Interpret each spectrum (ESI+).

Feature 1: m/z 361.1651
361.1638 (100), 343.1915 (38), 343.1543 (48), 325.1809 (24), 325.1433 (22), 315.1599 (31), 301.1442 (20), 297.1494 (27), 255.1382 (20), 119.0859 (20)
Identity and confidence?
Ion C20H25O6+, likely [M+H]+ of C20H24O6; structure open. Confidence 0.74. tR 249 s.
Peak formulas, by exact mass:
  119.0859 C9H11+
  255.1382 C17H19O2+
  297.1494 C19H21O3+ loss of CH2O2 + H2O
  301.1442 C18H21O4+ loss of C2H4O2
  315.1599 C19H23O4+ loss of CH2O2
  325.1433 C20H21O4+ loss of 2 H2O
  343.1543 C20H23O5+ loss of H2O
  361.1638 C20H25O6+ (precursor)

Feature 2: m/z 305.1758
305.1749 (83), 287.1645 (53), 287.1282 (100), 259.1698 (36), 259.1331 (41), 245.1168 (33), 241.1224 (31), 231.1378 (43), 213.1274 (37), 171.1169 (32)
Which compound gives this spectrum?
Composition C18H25O4+; not identified further. Confidence 1.00. tR 249 s.
Peak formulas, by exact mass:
  171.1169 C13H15+
  213.1274 C15H17O+ loss of C3H8O3
  231.1378 C15H19O2+ loss of C3H6O2
  241.1224 C16H17O2+ loss of C2H8O2
  245.1168 C15H17O3+ loss of C3H8O
  259.1331 C16H19O3+ loss of C2H6O
  259.1698 C17H23O2+ loss of CH2O2
  287.1645 C18H23O3+ loss of H2O
  305.1749 C18H25O4+ (precursor)

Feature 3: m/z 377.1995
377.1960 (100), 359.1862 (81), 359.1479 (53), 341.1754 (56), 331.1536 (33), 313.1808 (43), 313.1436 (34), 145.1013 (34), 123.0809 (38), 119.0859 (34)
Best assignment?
Best ion formula, uncertain: C21H29O6+. Confidence 0.76. tR 253 s.
Peak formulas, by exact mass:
  119.0859 C9H11+
  123.0809 C8H11O+
  145.1013 C11H13+
  313.1436 C19H21O4+ loss of C2H8O2
  313.1808 C20H25O3+ loss of CH2O2 + H2O
  331.1536 C19H23O5+ loss of C2H6O
  341.1754 C21H25O4+ loss of 2 H2O
  359.1862 C21H27O5+ loss of H2O
  377.1960 C21H29O6+ (precursor)

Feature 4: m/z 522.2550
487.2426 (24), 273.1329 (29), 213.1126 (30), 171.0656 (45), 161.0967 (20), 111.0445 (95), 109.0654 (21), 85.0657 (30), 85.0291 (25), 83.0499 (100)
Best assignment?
Best ion formula, uncertain: C23H40NO12+. This scan alone may not settle the call. Confidence 0.87. tR 255 s.
Peak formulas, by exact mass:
  83.0499 C5H7O+
  85.0291 C4H5O2+
  85.0657 C5H9O+
  109.0654 C7H9O+
  111.0445 C6H7O2+
  161.0967 C11H13O+
  171.0656 C8H11O4+
  213.1126 C11H17O4+
  273.1329 C13H21O6+
  487.2426 C23H37NO10+•

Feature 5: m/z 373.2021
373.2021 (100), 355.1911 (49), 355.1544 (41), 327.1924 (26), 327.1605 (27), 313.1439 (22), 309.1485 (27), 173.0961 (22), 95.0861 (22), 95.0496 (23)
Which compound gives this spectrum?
Best ion formula, uncertain: C22H29O5+. Confidence 0.79. tR 256 s.
Peak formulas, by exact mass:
  95.0496 C6H7O+
  95.0861 C7H11+
  173.0961 C12H13O+
  309.1485 C20H21O3+ loss of C2H8O2
  313.1439 C19H21O4+ loss of C3H8O
  327.1605 C20H23O4+ loss of C2H6O
  355.1911 C22H27O4+ loss of H2O
  373.2021 C22H29O5+ (precursor)

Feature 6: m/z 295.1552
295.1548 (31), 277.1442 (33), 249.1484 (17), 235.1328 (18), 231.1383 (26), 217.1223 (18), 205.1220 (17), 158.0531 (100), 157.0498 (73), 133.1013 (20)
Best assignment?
Best ion formula, uncertain: C16H23O5+. Confidence 0.65. tR 258 s.
Peak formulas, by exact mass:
  133.1013 C10H13+
  157.0498 C7H9O4+
  205.1220 C13H17O2+ loss of C3H6O3
  217.1223 C14H17O2+ loss of C2H6O3
  231.1383 C15H19O2+ loss of CH2O2 + H2O
  235.1328 C14H19O3+ loss of C2H4O2
  249.1484 C15H21O3+ loss of CH2O2
  277.1442 C16H21O4+ loss of H2O
  295.1548 C16H23O5+ (precursor)

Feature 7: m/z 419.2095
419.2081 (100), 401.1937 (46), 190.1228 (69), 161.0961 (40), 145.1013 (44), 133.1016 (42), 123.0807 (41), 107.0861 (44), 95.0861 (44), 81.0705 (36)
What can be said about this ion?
Ion C23H31O7+, likely [M+H]+ of C23H30O7; structure open. This scan alone may not settle the call. Confidence 0.76. tR 264 s.
Peak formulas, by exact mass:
  81.0705 C6H9+
  95.0861 C7H11+
  107.0861 C8H11+
  123.0807 C8H11O+
  133.1016 C10H13+
  145.1013 C11H13+
  161.0961 C11H13O+
  419.2081 C23H31O7+ (precursor)

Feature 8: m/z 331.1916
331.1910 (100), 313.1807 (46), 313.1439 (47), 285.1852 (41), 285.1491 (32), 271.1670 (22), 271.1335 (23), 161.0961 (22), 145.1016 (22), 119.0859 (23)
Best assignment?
Composition C20H27O4+; not identified further. Confidence 1.00. tR 266 s.
Peak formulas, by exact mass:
  119.0859 C9H11+
  145.1016 C11H13+
  161.0961 C11H13O+
  271.1335 C17H19O3+ loss of C3H8O
  285.1491 C18H21O3+ loss of C2H6O
  285.1852 C19H25O2+ loss of CH2O2
  313.1807 C20H25O3+ loss of H2O
  331.1910 C20H27O4+ (precursor)

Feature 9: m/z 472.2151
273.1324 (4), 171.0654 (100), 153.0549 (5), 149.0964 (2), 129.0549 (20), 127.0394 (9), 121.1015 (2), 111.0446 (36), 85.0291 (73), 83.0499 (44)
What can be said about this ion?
By mass alone: 85.0291 C4H5O2+, 83.0499 C5H7O+. Tentative formulas, best first: C26H34NO5S+, score 0.35; C22H34NO10+, score 0.09. tR 268 s.

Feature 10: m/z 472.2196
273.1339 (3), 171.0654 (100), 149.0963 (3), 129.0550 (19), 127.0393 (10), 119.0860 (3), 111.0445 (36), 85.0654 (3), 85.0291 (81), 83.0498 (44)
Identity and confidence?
Best ion formula, uncertain: C22H34NO10+. This scan alone may not settle the call. Confidence 0.63. tR 269 s.
Peak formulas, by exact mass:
  83.0498 C5H7O+
  85.0291 C4H5O2+
  111.0445 C6H7O2+
  127.0393 C6H7O3+
  129.0550 C6H9O3+
  171.0654 C8H11O4+

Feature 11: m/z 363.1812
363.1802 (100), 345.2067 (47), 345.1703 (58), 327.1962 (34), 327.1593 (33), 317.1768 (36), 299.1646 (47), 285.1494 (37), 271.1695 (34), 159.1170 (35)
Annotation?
Ion C20H27O6+, likely [M+H]+ of C20H26O6; structure open. Confidence 0.71. tR 270 s.
Peak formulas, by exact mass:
  159.1170 C12H15+
  271.1695 C18H23O2+ loss of C2H4O4
  285.1494 C18H21O3+ loss of C2H6O3
  299.1646 C19H23O3+ loss of CH2O2 + H2O
  317.1768 C19H25O4+ loss of CH2O2
  327.1593 C20H23O4+ loss of 2 H2O
  345.1703 C20H25O5+ loss of H2O
  363.1802 C20H27O6+ (precursor)

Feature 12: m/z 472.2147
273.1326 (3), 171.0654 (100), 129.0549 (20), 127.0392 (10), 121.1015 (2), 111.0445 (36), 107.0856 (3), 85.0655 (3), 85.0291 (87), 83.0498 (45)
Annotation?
By mass alone: 85.0291 C4H5O2+, 83.0498 C5H7O+. tR 270 s.

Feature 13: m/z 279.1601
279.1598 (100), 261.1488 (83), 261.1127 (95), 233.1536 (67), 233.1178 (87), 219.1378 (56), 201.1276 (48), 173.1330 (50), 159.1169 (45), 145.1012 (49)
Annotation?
Ion C16H23O4+, likely [M+H]+ of C16H22O4; structure open. Confidence 0.84. tR 271 s.
Peak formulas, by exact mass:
  145.1012 C11H13+
  159.1169 C12H15+
  173.1330 C13H17+
  201.1276 C14H17O+ loss of C2H6O3
  219.1378 C14H19O2+ loss of C2H4O2
  233.1178 C14H17O3+ loss of C2H6O
  233.1536 C15H21O2+ loss of CH2O2
  261.1488 C16H21O3+ loss of H2O
  279.1598 C16H23O4+ (precursor)

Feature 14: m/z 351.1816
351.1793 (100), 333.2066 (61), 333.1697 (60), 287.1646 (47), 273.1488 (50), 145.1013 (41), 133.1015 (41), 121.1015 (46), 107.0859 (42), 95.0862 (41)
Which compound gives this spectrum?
Ion C19H27O6+, likely [M+H]+ of C19H26O6; structure open. Confidence 0.86. tR 273 s.
Peak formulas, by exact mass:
  95.0862 C7H11+
  107.0859 C8H11+
  121.1015 C9H13+
  133.1015 C10H13+
  145.1013 C11H13+
  273.1488 C17H21O3+ loss of C2H6O3
  287.1646 C18H23O3+ loss of CH2O2 + H2O
  333.1697 C19H25O5+ loss of H2O
  351.1793 C19H27O6+ (precursor)

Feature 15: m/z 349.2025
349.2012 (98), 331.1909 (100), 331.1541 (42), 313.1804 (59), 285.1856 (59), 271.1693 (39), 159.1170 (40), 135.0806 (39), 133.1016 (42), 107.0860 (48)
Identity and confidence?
Ion C20H29O5+, likely [M+H]+ of C20H28O5; structure open. Confidence 0.87. tR 273 s.
Peak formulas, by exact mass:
  107.0860 C8H11+
  133.1016 C10H13+
  135.0806 C9H11O+
  159.1170 C12H15+
  271.1693 C18H23O2+ loss of C2H6O3
  285.1856 C19H25O2+ loss of CH2O2 + H2O
  313.1804 C20H25O3+ loss of 2 H2O
  331.1909 C20H27O4+ loss of H2O
  349.2012 C20H29O5+ (precursor)

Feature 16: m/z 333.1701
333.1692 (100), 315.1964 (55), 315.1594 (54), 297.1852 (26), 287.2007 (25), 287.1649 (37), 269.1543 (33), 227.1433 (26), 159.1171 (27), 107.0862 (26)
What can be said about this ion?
Composition C19H25O5+; not identified further. Confidence 1.00. tR 273 s.
Peak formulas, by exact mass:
  107.0862 C8H11+
  159.1171 C12H15+
  227.1433 C16H19O+
  269.1543 C18H21O2+ loss of CH2O2 + H2O
  287.1649 C18H23O3+ loss of CH2O2
  315.1594 C19H23O4+ loss of H2O
  333.1692 C19H25O5+ (precursor)

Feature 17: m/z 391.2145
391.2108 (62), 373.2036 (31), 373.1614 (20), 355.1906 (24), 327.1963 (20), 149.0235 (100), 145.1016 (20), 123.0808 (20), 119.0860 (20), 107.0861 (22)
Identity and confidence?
Ion C22H31O6+, likely [M+H]+ of C22H30O6; structure open. Confidence 0.83. tR 274 s.
Peak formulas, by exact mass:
  107.0861 C8H11+
  119.0860 C9H11+
  123.0808 C8H11O+
  145.1016 C11H13+
  149.0235 C8H5O3+
  327.1963 C21H27O3+ loss of CH2O2 + H2O
  355.1906 C22H27O4+ loss of 2 H2O
  373.2036 C22H29O5+ loss of H2O
  391.2108 C22H31O6+ (precursor)

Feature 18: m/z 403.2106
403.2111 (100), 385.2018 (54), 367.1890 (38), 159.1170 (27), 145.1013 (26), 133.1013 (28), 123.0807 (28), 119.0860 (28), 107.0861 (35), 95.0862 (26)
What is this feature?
Ion C23H31O6+, likely [M+H]+ of C23H30O6; structure open. Confidence 0.72. tR 275 s.
Peak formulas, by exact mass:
  95.0862 C7H11+
  107.0861 C8H11+
  119.0860 C9H11+
  123.0807 C8H11O+
  133.1013 C10H13+
  145.1013 C11H13+
  159.1170 C12H15+
  385.2018 C23H29O5+ loss of H2O
  403.2111 C23H31O6+ (precursor)
Ranked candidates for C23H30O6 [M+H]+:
  CC12CCC3C(CCC4(O)CC(=O)CCC34C=O)C1(O)CCC2C1=CC(=O)OC1: 0.29
  none of these: 0.71

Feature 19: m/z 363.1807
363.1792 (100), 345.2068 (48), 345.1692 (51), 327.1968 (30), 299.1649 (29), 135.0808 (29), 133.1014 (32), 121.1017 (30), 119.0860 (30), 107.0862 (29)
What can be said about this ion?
Ion C20H27O6+, likely [M+H]+ of C20H26O6; structure open. Confidence 0.84. tR 277 s.
Peak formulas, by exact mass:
  107.0862 C8H11+
  119.0860 C9H11+
  121.1017 C9H13+
  133.1014 C10H13+
  135.0808 C9H11O+
  299.1649 C19H23O3+ loss of CH2O2 + H2O
  345.1692 C20H25O5+ loss of H2O
  363.1792 C20H27O6+ (precursor)

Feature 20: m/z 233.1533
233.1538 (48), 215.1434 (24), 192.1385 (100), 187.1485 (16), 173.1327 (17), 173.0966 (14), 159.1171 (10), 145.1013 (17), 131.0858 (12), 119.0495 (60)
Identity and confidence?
Composition C15H21O2+; not identified further. Confidence 1.00. tR 281 s.
Peak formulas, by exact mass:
  119.0495 C8H7O+
  131.0858 C10H11+
  145.1013 C11H13+ loss of C4H8O2
  159.1171 C12H15+ loss of C3H6O2
  173.0966 C12H13O+ loss of C3H8O
  173.1327 C13H17+ loss of C2H4O2
  187.1485 C14H19+ loss of CH2O2
  215.1434 C15H19O+ loss of H2O
  233.1538 C15H21O2+ (precursor)

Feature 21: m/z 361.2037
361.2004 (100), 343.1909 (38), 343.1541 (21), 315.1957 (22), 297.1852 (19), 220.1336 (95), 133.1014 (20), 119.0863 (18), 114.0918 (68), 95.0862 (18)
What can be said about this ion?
Composition C21H29O5+; not identified further. This scan alone may not settle the call. Confidence 0.95. tR 281 s.
Peak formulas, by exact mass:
  95.0862 C7H11+
  119.0863 C9H11+
  133.1014 C10H13+
  297.1852 C20H25O2+ loss of CH2O2 + H2O
  315.1957 C20H27O3+ loss of CH2O2
  343.1909 C21H27O4+ loss of H2O
  361.2004 C21H29O5+ (precursor)

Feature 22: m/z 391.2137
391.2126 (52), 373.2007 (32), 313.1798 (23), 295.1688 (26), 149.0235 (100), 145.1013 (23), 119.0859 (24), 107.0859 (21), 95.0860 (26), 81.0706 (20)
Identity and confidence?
Best ion formula, uncertain: C22H31O6+. Confidence 0.60. tR 282 s.
Peak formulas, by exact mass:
  81.0706 C6H9+
  95.0860 C7H11+
  107.0859 C8H11+
  119.0859 C9H11+
  145.1013 C11H13+
  149.0235 C8H5O3+
  295.1688 C20H23O2+ loss of C2H8O4
  313.1798 C20H25O3+ loss of C2H6O3
  373.2007 C22H29O5+ loss of H2O
  391.2126 C22H31O6+ (precursor)

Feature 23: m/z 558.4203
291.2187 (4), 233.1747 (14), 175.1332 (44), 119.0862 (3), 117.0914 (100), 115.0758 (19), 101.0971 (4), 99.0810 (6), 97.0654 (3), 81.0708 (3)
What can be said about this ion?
[M+NH4]+ of C27H56O10; best candidate, uncertain: PPG (9), CC(O)COC(C)COC(C)COC(C)COC(C)COC(C)COC(C)COC(C)COC(C)CO. Likely class: Organooxygen compounds. Confidence 0.55. tR 283 s.
Peak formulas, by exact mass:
  99.0810 C6H11O+
  101.0971 C6H13O+
  115.0758 C6H11O2+
  117.0914 C6H13O2+
  175.1332 C9H19O3+
  233.1747 C12H25O4+
Ranked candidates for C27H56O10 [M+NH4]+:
  PPG (9), CC(O)COC(C)COC(C)COC(C)COC(C)COC(C)COC(C)COC(C)COC(C)CO: 0.55
  none of these: 0.45

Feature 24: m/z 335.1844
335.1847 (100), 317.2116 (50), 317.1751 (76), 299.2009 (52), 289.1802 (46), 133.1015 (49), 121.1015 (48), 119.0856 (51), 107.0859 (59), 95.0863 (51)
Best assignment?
Best ion formula, uncertain: C19H27O5+. Confidence 0.83. tR 284 s.
Peak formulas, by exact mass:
  95.0863 C7H11+
  107.0859 C8H11+
  119.0856 C9H11+
  121.1015 C9H13+
  133.1015 C10H13+
  289.1802 C18H25O3+ loss of CH2O2
  317.1751 C19H25O4+ loss of H2O
  335.1847 C19H27O5+ (precursor)

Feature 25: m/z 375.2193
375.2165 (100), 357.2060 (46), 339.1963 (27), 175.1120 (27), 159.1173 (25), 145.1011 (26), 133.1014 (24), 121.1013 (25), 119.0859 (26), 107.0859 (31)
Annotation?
Best ion formula, uncertain: C22H31O5+. This scan alone may not settle the call. Confidence 0.78. tR 286 s.
Peak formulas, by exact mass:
  107.0859 C8H11+
  119.0859 C9H11+
  121.1013 C9H13+
  133.1014 C10H13+
  145.1011 C11H13+
  159.1173 C12H15+
  175.1120 C12H15O+
  339.1963 C22H27O3+ loss of 2 H2O
  357.2060 C22H29O4+ loss of H2O
  375.2165 C22H31O5+ (precursor)

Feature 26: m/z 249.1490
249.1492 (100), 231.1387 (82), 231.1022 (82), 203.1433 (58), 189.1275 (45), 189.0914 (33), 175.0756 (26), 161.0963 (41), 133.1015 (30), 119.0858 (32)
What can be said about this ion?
Ion C15H21O3+, likely [M+H]+ of C15H20O3; structure open. Likely class: Prenol lipids. Confidence 0.80. tR 287 s.
Peak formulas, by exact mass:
  119.0858 C9H11+
  133.1015 C10H13+
  161.0963 C11H13O+ loss of C4H8O2
  175.0756 C11H11O2+ loss of C4H10O
  189.0914 C12H13O2+ loss of C3H8O
  189.1275 C13H17O+ loss of C2H4O2
  203.1433 C14H19O+ loss of CH2O2
  231.1387 C15H19O2+ loss of H2O
  249.1492 C15H21O3+ (precursor)

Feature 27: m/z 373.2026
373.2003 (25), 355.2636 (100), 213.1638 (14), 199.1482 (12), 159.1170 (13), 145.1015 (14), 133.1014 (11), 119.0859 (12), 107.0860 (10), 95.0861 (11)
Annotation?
Best ion formula, uncertain: C22H29O5+. This scan alone may not settle the call. tR 287 s.

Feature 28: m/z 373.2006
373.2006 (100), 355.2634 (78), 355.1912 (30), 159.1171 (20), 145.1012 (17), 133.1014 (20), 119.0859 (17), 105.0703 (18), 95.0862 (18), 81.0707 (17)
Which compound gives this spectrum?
Composition C22H29O5+; not identified further. This scan alone may not settle the call. Confidence 0.97. tR 290 s.
Peak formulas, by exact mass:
  81.0707 C6H9+
  95.0862 C7H11+
  105.0703 C8H9+
  119.0859 C9H11+
  133.1014 C10H13+
  145.1012 C11H13+
  159.1171 C12H15+
  355.1912 C22H27O4+ loss of H2O
  373.2006 C22H29O5+ (precursor)

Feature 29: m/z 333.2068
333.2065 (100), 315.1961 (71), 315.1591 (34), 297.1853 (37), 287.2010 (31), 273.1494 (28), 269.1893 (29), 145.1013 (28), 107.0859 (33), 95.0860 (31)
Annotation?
Ion C20H29O4+, likely [M+H]+ of C20H28O4; structure open. Confidence 0.87. tR 290 s.
Peak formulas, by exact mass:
  95.0860 C7H11+
  107.0859 C8H11+
  145.1013 C11H13+
  273.1494 C17H21O3+ loss of C3H8O
  287.2010 C19H27O2+ loss of CH2O2
  297.1853 C20H25O2+ loss of 2 H2O
  315.1961 C20H27O3+ loss of H2O
  333.2065 C20H29O4+ (precursor)

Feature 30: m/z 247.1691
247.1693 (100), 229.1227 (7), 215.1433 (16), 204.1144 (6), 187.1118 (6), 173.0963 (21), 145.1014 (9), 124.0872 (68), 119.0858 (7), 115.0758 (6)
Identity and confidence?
Composition C16H23O2+; not identified further. tR 296 s.

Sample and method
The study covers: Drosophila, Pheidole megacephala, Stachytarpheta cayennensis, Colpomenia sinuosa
Mass spectrometer: Q Exactive
Preparation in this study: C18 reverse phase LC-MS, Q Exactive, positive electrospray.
Material: seawater dissolved organic matter
Method: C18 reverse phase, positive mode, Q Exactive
Extract: methanol (100%)
Latitude and longitude as deposited: 21.64 N, 158.06 W
Data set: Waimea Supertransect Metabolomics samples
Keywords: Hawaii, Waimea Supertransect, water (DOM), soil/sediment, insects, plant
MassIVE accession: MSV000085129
